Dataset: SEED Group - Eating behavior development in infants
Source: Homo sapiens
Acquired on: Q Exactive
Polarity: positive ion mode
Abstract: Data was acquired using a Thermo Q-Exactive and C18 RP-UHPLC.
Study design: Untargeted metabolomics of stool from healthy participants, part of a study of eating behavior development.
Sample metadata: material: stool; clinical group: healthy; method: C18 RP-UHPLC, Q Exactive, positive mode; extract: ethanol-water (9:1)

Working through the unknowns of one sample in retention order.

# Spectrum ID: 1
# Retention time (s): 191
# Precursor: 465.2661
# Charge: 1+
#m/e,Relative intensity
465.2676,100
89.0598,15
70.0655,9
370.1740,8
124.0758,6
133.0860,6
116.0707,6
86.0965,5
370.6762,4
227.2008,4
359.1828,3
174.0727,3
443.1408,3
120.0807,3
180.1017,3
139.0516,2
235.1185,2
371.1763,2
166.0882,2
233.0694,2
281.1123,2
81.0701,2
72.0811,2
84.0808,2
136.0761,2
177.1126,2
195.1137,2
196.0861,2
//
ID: Small ions: 136.0761 C8H10NO+, 124.0758 C7H10NO+, 120.0807 C8H10N+, 116.0707 C5H10NO2+, 89.0598 C4H9O2+, 86.0965 C5H12N+, 84.0808 C5H10N+, 81.0701 C6H9+, 72.0811 C4H10N+, 70.0655 C4H8N+. Commonly read as 120.0807 (phenylalanine immonium), 89.0598 (polyethylene glycol unit), 86.0965 (leucine or isoleucine immonium), though other structures fit. No confident formula. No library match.

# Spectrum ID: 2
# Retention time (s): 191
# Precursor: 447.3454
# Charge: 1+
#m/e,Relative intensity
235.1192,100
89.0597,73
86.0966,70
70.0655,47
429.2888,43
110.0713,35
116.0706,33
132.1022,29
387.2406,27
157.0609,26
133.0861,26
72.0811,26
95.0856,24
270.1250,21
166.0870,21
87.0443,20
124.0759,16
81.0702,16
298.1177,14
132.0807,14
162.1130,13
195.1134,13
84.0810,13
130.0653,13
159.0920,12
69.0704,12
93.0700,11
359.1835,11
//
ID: Small ions: 166.0870 C9H12NO2+, 162.1130 C7H16NO3+, 159.0920 C10H11N2+, 157.0609 C6H9N2O3+, 132.1022 C6H14NO2+, 132.0807 C9H10N+, 130.0653 C9H8N+, 124.0759 C7H10NO+, 116.0706 C5H10NO2+, 110.0713 C5H8N3+, 95.0856 C7H11+, 93.0700 C7H9+, 89.0597 C4H9O2+, 87.0443 C4H7O2+, 86.0966 C5H12N+, 84.0810 C5H10N+, 81.0702 C6H9+, 72.0811 C4H10N+, 70.0655 C4H8N+, 69.0704 C5H9+. Commonly read as 110.0713 (histidine immonium), 89.0597 (polyethylene glycol unit), 86.0966 (leucine or isoleucine immonium), though other structures fit. No confident formula. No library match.

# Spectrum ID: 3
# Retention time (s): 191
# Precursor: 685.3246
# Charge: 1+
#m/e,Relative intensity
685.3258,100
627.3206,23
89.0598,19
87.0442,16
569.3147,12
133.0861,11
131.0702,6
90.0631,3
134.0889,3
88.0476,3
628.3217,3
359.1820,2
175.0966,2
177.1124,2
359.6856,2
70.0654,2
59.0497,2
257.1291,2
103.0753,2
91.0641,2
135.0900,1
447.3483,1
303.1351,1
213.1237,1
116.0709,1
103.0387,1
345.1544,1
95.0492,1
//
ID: Tentative composition C28H54NaO17+. Estimated probability 0.51.
Annotated peaks: 685.3258 = precursor; 177.1124 = C8H17O4+; 175.0966 = C8H15O4+; 131.0702 = C6H11O3+; 103.0753 = C5H11O2+; 89.0598 = C4H9O2+; 87.0442 = C4H7O2+; 59.0497 = C3H7O+

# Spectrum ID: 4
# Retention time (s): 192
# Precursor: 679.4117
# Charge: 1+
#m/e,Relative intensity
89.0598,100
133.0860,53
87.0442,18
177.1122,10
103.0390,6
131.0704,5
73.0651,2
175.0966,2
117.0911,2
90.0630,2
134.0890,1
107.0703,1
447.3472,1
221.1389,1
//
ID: Likely HO-PEG15-OH, OCCOCCOCCOCCOCCOCCOCCOCCOCCOCCOCCOCCOCCOCCOCCO (C30H62O16, [M+H]+). Likely class: Organooxygen compounds. Estimated probability 0.86.
Ranked candidates for C30H62O16 [M+H]+: HO-PEG15-OH, OCCOCCOCCOCCOCCOCCOCCOCCOCCOCCOCCOCCOCCOCCOCCO, p=86%; something else, p=14%
Annotated peaks: 177.1122 = C8H17O4+ (piece *CCOCCOCCOCCO); 131.0704 = C6H11O3+; 103.0390 = C4H7O3+; 89.0598 = C4H9O2+ (piece *CCOCCO); 87.0442 = C4H7O2+

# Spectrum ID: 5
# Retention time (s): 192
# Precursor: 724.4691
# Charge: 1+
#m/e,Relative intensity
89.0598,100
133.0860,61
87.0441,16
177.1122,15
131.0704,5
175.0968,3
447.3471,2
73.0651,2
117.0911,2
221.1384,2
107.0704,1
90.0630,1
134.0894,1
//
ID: Tentative composition C32H70NO16+. Estimated probability 0.59.
Ranked candidates for C32H66O16 [M+NH4]+: OCCOCCOCCOCCOCCOCCOCCOCCCCOCCOCCOCCOCCOCCOCCOCCO (in silico), p=11%; CCOCCOCCOCCOCCOCCOCCOCCOCCOCCOCCOCCOCCOCCOCCOCCO, p=4%; something else, p=85%
Annotated peaks: 177.1122 = C8H17O4+; 131.0704 = C6H11O3+; 89.0598 = C4H9O2+; 87.0441 = C4H7O2+

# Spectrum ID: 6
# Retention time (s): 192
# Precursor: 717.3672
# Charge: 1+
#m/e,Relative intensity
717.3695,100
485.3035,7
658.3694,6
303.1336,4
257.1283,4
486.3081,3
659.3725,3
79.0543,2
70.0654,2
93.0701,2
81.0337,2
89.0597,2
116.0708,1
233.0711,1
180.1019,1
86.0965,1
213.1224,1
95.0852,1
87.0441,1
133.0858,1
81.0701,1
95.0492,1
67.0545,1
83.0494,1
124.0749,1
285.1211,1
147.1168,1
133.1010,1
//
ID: Small ions: 147.1168 C11H15+, 116.0708 C5H10NO2+, 95.0852 C7H11+, 95.0492 C6H7O+, 93.0701 C7H9+, 89.0597 C4H9O2+, 87.0441 C4H7O2+, 86.0965 C5H12N+, 83.0494 C5H7O+, 81.0701 C6H9+, 81.0337 C5H5O+, 79.0543 C6H7+, 70.0654 C4H8N+, 67.0545 C5H7+. Commonly read as 89.0597 (polyethylene glycol unit), 70.0654 (proline immonium), though other structures fit. No confident formula. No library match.

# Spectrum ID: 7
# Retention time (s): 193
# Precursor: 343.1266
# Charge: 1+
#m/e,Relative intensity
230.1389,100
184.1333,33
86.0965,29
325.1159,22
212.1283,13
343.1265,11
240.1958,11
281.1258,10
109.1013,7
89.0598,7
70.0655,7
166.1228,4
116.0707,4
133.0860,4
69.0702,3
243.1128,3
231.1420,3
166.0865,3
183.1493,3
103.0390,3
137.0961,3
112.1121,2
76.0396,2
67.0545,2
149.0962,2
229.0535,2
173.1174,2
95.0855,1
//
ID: Tentative composition C16H20N2NaO5+.

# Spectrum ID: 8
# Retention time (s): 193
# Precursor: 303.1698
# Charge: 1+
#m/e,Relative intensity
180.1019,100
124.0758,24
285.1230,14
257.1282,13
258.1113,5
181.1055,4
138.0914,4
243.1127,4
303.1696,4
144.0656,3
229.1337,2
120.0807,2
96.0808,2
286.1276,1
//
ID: Tentative composition C17H23N2O3+. Estimated probability 0.75.
Annotated peaks: 303.1696 = precursor; 257.1282 = C15H17N2O2+ loss of C2H6O; 180.1019 = C10H14NO2+; 138.0914 = C8H12NO+; 124.0758 = C7H10NO+

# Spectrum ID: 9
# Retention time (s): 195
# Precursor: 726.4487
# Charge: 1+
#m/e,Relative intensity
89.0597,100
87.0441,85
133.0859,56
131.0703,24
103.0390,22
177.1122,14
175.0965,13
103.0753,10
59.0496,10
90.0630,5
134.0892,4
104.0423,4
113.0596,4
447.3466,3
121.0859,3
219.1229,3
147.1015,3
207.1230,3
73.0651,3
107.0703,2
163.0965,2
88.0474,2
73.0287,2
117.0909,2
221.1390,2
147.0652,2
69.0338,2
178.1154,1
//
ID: Likely formula C31H64O17 ([M+NH4]+, ion C31H68NO17+). Estimated probability 0.71.
Annotated peaks: 177.1122 = C8H17O4+; 175.0965 = C8H15O4+; 131.0703 = C6H11O3+; 103.0753 = C5H11O2+; 103.0390 = C4H7O3+; 89.0597 = C4H9O2+; 87.0441 = C4H7O2+; 59.0496 = C3H7O+

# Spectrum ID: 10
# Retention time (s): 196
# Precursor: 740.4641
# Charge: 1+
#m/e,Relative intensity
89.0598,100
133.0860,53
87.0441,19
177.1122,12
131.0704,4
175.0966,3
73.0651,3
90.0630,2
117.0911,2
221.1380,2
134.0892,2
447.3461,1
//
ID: Likely HO-PEG16-OH, OCCOCCOCCOCCOCCOCCOCCOCCOCCOCCOCCOCCOCCOCCOCCOCCO (C32H66O17, [M+NH4]+). Likely class: Organooxygen compounds. Estimated probability 0.84.
Ranked candidates for C32H66O17 [M+NH4]+: HO-PEG16-OH, OCCOCCOCCOCCOCCOCCOCCOCCOCCOCCOCCOCCOCCOCCOCCOCCO, p=84%; something else, p=16%
Annotated peaks: 177.1122 = C8H17O4+ (piece *CCOCCOCCOCCO); 131.0704 = C6H11O3+; 89.0598 = C4H9O2+ (piece *CCOCCO); 87.0441 = C4H7O2+

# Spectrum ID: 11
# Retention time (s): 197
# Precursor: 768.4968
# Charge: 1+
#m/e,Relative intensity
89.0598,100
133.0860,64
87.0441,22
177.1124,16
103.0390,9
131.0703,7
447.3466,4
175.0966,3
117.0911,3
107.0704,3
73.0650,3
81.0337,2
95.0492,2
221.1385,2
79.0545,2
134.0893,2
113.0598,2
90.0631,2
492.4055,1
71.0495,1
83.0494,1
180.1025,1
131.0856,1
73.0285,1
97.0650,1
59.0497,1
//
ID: Likely formula C34H70O17 ([M+NH4]+, ion C34H74NO17+). Likely class: Organooxygen compounds. Estimated probability 0.89.
Ranked candidates for C34H70O17 [M+NH4]+: CCC(CO)(COCCOCCOCCOCCOCCOCCOCCO)COCCOCCOCCOCCOCCOCCOCCO (in silico), p=7%; CCC(COCCOCCOCCOCCO)(COCCOCCOCCOCCOCCO)COCCOCCOCCOCCOCCO (in silico), p=4%; something else, p=89%
Annotated peaks: 177.1124 = C8H17O4+; 131.0703 = C6H11O3+; 103.0390 = C4H7O3+; 89.0598 = C4H9O2+; 87.0441 = C4H7O2+

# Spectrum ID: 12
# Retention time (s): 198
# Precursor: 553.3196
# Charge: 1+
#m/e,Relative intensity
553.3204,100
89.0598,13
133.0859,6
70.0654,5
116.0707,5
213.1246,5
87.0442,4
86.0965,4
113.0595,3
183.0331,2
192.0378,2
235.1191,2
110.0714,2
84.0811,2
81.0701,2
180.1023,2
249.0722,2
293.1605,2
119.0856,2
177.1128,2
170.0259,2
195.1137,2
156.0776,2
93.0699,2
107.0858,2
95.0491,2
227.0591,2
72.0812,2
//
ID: Small ions: 119.0856 C9H11+, 116.0707 C5H10NO2+, 113.0595 C6H9O2+, 110.0714 C5H8N3+, 107.0858 C8H11+, 95.0491 C6H7O+, 93.0699 C7H9+, 89.0598 C4H9O2+, 87.0442 C4H7O2+, 86.0965 C5H12N+, 84.0811 C5H10N+, 81.0701 C6H9+, 72.0812 C4H10N+, 70.0654 C4H8N+. Commonly read as 110.0714 (histidine immonium), 89.0598 (polyethylene glycol unit), 86.0965 (leucine or isoleucine immonium), though other structures fit. No confident formula. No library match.

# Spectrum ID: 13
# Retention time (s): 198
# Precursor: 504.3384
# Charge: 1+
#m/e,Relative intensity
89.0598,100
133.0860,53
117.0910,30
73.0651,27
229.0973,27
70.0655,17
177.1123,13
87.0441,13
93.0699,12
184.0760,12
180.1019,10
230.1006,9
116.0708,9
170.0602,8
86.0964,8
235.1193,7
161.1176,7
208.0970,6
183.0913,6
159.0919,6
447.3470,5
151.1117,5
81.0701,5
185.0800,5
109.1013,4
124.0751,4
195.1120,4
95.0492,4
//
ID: [M+NH4]+ of C22H46O11; best candidate, uncertain: CCOCCOCCOCCOCCOCCOCCOCCOCCOCCOCCO. Likely class: Organooxygen compounds. A better scan would help confirm this. Estimated probability 0.56.
Ranked candidates for C22H46O11 [M+NH4]+: CCOCCOCCOCCOCCOCCOCCOCCOCCOCCOCCO, p=56%; OCCOCCOCCOCCOCCCCOCCOCCOCCOCCOCCO, p=3%; something else, p=41%
Annotated peaks: 208.0970 = C11H14NO3+; 184.0760 = C12H10NO+; 180.1019 = C10H14NO2+; 177.1123 = C8H17O4+; 170.0602 = C11H8NO+; 161.1176 = C8H17O3+; 151.1117 = C10H15O+; 117.0910 = C6H13O2+; 109.1013 = C8H13+; 93.0699 = C7H9+; 89.0598 = C4H9O2+; 87.0441 = C4H7O2+; 81.0701 = C6H9+; 73.0651 = C4H9O+

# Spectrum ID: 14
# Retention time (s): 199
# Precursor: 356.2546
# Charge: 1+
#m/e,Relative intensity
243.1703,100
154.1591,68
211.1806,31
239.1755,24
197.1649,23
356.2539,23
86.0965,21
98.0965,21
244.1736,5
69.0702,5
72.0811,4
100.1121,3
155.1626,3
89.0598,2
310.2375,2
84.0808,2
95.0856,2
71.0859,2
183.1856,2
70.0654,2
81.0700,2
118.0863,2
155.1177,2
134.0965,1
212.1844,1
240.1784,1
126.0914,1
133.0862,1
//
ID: Likely formula C18H33N3O4 ([M+H]+, ion C18H34N3O4+). Likely class: Carboxylic acids and derivatives. Estimated probability 0.80.
Annotated peaks: 356.2539 = precursor; 243.1703 = C12H23N2O3+; 239.1755 = C13H23N2O2+; 211.1806 = C12H23N2O+; 197.1649 = C11H21N2O+; 154.1591 = C10H20N+; 98.0965 = C6H12N+; 86.0965 = C5H12N+; 69.0702 = C5H9+

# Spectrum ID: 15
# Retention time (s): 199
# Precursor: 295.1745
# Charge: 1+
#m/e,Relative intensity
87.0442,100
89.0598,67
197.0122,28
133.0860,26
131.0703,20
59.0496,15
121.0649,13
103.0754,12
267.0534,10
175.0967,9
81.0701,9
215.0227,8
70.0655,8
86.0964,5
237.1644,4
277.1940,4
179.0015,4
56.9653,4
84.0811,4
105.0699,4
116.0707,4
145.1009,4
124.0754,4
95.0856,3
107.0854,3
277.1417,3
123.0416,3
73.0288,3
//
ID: Tentative composition C13H27O7+. Estimated probability 0.73.
Ranked candidates for C13H26O7 [M+H]+: COCCOCCOCCOCCOCCC(=O)OC, p=18%; something else, p=82%
Annotated peaks: 175.0967 = C8H15O4+; 131.0703 = C6H11O3+; 121.0649 = C8H9O+; 103.0754 = C5H11O2+; 89.0598 = C4H9O2+; 87.0442 = C4H7O2+; 81.0701 = C6H9+; 59.0496 = C3H7O+

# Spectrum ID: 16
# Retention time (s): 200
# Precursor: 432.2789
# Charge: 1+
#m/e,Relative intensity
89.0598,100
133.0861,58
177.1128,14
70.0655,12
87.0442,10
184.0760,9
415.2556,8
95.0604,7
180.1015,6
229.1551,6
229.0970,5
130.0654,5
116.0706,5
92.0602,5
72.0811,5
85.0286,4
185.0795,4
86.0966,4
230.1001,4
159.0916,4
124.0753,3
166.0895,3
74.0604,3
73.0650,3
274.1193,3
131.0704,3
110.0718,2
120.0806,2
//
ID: Likely Nonaethylene glycol, OCCOCCOCCOCCOCCOCCOCCOCCOCCO (C18H38O10, [M+NH4]+). Likely class: Organooxygen compounds. Estimated probability 0.83.
Ranked candidates for C18H38O10 [M+NH4]+: Nonaethylene glycol, OCCOCCOCCOCCOCCOCCOCCOCCOCCO, p=83%; something else, p=17%
Annotated peaks: 415.2556 = C18H39O10+ loss of NH3; 184.0760 = C12H10NO+; 180.1015 = C10H14NO2+; 177.1128 = C8H17O4+ (piece *CCOCCOCCOCCO); 89.0598 = C4H9O2+ (piece *CCOCCO); 87.0442 = C4H7O2+

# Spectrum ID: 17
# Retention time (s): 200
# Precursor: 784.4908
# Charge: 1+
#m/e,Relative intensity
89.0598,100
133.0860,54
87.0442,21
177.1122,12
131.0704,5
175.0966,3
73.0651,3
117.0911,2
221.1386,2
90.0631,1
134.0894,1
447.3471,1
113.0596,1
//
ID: Likely HO-PEG17-OH, OCCOCCOCCOCCOCCOCCOCCOCCOCCOCCOCCOCCOCCOCCOCCOCCOCCO (C34H70O18, [M+NH4]+). Likely class: Organooxygen compounds. Estimated probability 0.87.
Ranked candidates for C34H70O18 [M+NH4]+: HO-PEG17-OH, OCCOCCOCCOCCOCCOCCOCCOCCOCCOCCOCCOCCOCCOCCOCCOCCOCCO, p=87%; something else, p=13%
Annotated peaks: 177.1122 = C8H17O4+ (piece *CCOCCOCCOCCO); 131.0704 = C6H11O3+; 89.0598 = C4H9O2+ (piece *CCOCCO); 87.0442 = C4H7O2+

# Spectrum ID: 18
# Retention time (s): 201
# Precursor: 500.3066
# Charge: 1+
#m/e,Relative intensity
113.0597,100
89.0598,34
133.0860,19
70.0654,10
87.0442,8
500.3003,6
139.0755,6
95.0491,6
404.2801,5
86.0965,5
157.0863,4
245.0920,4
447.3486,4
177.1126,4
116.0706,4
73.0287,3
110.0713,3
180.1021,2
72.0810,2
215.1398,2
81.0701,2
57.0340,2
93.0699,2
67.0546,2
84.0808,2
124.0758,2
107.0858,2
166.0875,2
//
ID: Likely formula C22H42O11 ([M+NH4]+, ion C22H46NO11+). Estimated probability 0.71.
Ranked candidates for C22H42O11 [M+NH4]+: C=C(C)C(=O)OCCOCCOCCOCCOCCOCCOCCOCCOCCO, p=48%; something else, p=52%
Annotated peaks: 157.0863 = C8H13O3+; 139.0755 = C8H11O2+; 113.0597 = C6H9O2+; 95.0491 = C6H7O+; 89.0598 = C4H9O2+; 87.0442 = C4H7O2+

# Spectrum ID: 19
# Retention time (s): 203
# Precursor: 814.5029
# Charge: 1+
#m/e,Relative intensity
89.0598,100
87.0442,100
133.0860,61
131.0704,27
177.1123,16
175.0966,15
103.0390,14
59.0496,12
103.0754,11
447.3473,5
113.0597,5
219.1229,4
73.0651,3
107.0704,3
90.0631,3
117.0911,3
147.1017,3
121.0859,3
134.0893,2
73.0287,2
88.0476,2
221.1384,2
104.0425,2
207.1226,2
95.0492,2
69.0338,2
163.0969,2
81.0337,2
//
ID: Likely formula C35H72O19 ([M+NH4]+, ion C35H76NO19+). A better scan would help confirm this. Estimated probability 0.78.
Annotated peaks: 447.3473 = C28H47O4+; 177.1123 = C8H17O4+; 175.0966 = C8H15O4+; 131.0704 = C6H11O3+; 113.0597 = C6H9O2+; 103.0754 = C5H11O2+; 103.0390 = C4H7O3+; 89.0598 = C4H9O2+; 87.0442 = C4H7O2+; 59.0496 = C3H7O+
